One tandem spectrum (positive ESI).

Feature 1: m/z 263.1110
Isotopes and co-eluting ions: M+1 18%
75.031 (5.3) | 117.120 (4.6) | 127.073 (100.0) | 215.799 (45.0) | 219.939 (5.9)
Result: Tentative composition C10H16N4NaO3+. (p = 0.53). It comes off at 7.2 min. CE 35.
Chance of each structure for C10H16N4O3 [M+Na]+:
- Homocarnosine, NCCCC(=O)NC(Cc1cnc[nH]1)C(=O)O (0.30)
- none of these (0.70)
Peak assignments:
- m/z 127.073 C5H12NaO2+

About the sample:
MS platform: Q Exactive
Sample: setting: Puget Sound seawater, 8 m depth, summer; time: 48 hours; material: marine particulate matter on filter; treatment: 13C7,15N-labelled homarine; dose: 90 nM; method: HILIC positive mode DDA; latitude and longitude as deposited: 48.15 N, 123.01 W
Data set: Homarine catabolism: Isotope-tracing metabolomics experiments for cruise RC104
